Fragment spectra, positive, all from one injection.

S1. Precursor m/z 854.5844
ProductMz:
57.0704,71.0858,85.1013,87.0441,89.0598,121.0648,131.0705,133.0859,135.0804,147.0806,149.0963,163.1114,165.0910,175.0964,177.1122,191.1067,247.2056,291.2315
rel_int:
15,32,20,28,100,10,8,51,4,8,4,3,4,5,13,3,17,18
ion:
C4H9+,C5H11+,C6H13+,C4H7O2+,C4H9O2+,C8H9O+,C6H11O3+,C6H13O3+,-,C10H11O+,C10H13O+,-,C10H13O2+,C8H15O4+,C8H17O4+,-,C17H27O+,C19H31O2+
Annotation: [M+NH4]+ of C43H80O15; a weak lead is CCCCCCCCCc1ccc(OCCOCCOCCOCCOCCOCCOCCOCCOCCOCCOCCOCCOCCOCCO)cc1 or something close to it. RT 456 s.
Ranked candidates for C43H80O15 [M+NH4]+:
CCCCCCCCCc1ccc(OCCOCCOCCOCCOCCOCCOCCOCCOCCOCCOCCOCCOCCOCCO)cc1, p=0.33
CCC(C)CCC(CC)c1ccc(OCCOCCOCCOCCOCCOCCOCCOCCOCCOCCOCCOCCOCCOCCO)cc1, p=0.06
CCCCCCC(C)(C)c1ccc(OCCOCCOCCOCCOCCOCCOCCOCCOCCOCCOCCOCCOCCOCCO)cc1, p=0.04
not listed, p=0.57

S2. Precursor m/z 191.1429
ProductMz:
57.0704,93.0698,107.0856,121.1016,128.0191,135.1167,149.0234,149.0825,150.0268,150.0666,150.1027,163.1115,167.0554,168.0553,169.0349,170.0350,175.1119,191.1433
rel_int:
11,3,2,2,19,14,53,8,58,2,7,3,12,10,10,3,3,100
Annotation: Best ion formula, uncertain: C13H19O+. Possibly formed in the source. RT 455 s.

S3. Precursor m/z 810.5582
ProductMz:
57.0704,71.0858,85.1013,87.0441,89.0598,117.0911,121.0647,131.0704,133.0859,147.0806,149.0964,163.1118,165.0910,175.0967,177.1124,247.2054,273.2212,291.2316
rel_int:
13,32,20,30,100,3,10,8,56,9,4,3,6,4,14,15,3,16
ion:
C4H9+,C5H11+,C6H13+,C4H7O2+,C4H9O2+,-,C8H9O+,C6H11O3+,C6H13O3+,C10H11O+,-,-,C10H13O2+,C8H15O4+,C8H17O4+,C17H27O+,-,C19H31O2+
Annotation: [M+NH4]+ of C41H76O14; a weak lead is CCCCCCCCCc1ccc(OCCOCCOCCOCCOCCOCCOCCOCCOCCOCCOCCOCCOCCO)cc1 or something close to it. RT 456 s.
Ranked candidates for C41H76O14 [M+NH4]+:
CCCCCCCCCc1ccc(OCCOCCOCCOCCOCCOCCOCCOCCOCCOCCOCCOCCOCCO)cc1, p=0.23
CCCCCCC(C)(C)c1ccc(OCCOCCOCCOCCOCCOCCOCCOCCOCCOCCOCCOCCOCCO)cc1, p=0.05
CCC(C)CCC(CC)c1ccc(OCCOCCOCCOCCOCCOCCOCCOCCOCCOCCOCCOCCOCCO)cc1, p=0.05
CCCCCC(C)(CC)c1ccc(OCCOCCOCCOCCOCCOCCOCCOCCOCCOCCOCCOCCOCCO)cc1, p=0.03
not listed, p=0.64

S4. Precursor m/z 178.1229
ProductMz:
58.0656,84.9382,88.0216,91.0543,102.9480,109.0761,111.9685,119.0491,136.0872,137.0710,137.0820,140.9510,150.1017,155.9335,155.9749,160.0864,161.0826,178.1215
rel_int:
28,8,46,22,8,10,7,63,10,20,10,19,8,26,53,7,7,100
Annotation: Ion formula C11H16NO+; adduct and structure open. RT 451 s.

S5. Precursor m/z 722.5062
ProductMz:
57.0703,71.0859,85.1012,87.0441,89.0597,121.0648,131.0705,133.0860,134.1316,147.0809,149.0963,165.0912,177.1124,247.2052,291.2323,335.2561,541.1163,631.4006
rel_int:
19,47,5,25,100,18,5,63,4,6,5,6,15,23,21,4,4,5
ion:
C4H9+,C5H11+,C6H13+,C4H7O2+,C4H9O2+,C8H9O+,C6H11O3+,C6H13O3+,-,C10H11O+,C10H13O+,C10H13O2+,C8H17O4+,C17H27O+,C19H31O2+,-,-,-
Annotation: [M+NH4]+ of C37H68O12; a weak lead is CCCCCCCCCc1ccc(OCCOCCOCCOCCOCCOCCOCCOCCOCCOCCOCCO)cc1 or something close to it. Likely class: Phenol ethers. RT 454 s.
Ranked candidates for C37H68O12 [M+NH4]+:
CCCCCCCCCc1ccc(OCCOCCOCCOCCOCCOCCOCCOCCOCCOCCOCCO)cc1, p=0.37
CCCCCCC(C)(C)c1ccc(OCCOCCOCCOCCOCCOCCOCCOCCOCCOCCOCCO)cc1, p=0.11
CCC(C)CCC(CC)c1ccc(OCCOCCOCCOCCOCCOCCOCCOCCOCCOCCOCCO)cc1, p=0.06
not listed, p=0.46

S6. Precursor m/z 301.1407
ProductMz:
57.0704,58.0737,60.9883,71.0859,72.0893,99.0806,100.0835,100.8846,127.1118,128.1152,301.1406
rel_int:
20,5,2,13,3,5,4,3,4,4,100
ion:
C4H9+,-,-,C5H11+,-,C6H11O+,-,-,C8H15O+,-,C16H22NaO4+ precursor
Annotation: Best ion formula, uncertain: C16H22NaO4+. RT 454 s.

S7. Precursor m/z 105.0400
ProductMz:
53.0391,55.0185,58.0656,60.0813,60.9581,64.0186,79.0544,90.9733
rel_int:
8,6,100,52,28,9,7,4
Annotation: Unassigned. RT 453 s.

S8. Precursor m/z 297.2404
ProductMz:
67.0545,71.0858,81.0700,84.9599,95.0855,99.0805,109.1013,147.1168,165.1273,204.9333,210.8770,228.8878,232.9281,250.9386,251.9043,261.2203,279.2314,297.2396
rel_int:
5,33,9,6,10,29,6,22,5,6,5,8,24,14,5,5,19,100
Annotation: Ion formula C16H34NaO3+; adduct and structure open. This ion alone may not settle the call. RT 454 s.

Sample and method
Source given for the study: food fermentation metagenome
Instrument: Q Exactive
Preparation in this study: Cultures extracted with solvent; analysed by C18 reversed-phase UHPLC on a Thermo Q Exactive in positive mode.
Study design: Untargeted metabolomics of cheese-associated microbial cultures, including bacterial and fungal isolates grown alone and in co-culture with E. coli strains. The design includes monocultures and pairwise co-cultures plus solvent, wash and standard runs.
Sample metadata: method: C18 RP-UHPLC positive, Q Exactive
Project: cheese cultures - Jan 2018
